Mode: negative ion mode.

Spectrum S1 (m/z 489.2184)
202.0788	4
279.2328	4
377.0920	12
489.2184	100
Ion formula C32H29N2O3-; adduct and structure open. This scan alone may not settle the call.

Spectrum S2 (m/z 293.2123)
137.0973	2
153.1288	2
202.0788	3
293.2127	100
Peaks explained: 153.1288 C10H17O-, 137.0973 C9H13O-. C18H29O3-; most likely C18H30O3 as [M-H]-. No structure assigned. Estimated probability 0.77.

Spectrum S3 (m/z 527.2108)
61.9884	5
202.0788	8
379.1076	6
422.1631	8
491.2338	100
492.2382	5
Mass differences fit HCl to 491.2338. C32H32ClN2O3-; most likely C32H32N2O3 as [M+Cl]-. No structure assigned. Estimated probability 0.88.

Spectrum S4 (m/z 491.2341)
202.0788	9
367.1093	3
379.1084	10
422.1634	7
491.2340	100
Ion formula C32H31N2O3-; adduct and structure open. This scan alone may not settle the call. Estimated probability 0.96.

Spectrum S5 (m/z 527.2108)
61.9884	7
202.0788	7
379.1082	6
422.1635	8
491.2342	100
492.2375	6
Mass differences fit HCl to 491.2342. C32H32ClN2O3-; most likely C32H32N2O3 as [M+Cl]-. No structure assigned. Estimated probability 0.88.

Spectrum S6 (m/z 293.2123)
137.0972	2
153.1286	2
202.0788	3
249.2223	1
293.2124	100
Mass differences fit CO2 to 249.2223. C18H29O3-; most likely C18H30O3 as [M-H]-. No structure assigned. Estimated probability 0.76.

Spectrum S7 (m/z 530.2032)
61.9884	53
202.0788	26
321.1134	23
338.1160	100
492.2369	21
Tentative formulas, best first: C27H32NO10- 0.85.

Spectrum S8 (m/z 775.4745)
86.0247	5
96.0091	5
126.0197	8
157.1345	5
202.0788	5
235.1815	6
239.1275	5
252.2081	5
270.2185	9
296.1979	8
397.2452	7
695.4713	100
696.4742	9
Fragments with one fitting formula: 157.1345 C8H17N2O-, 126.0197 C5H4NO3-, 96.0091 C4H2NO2-.
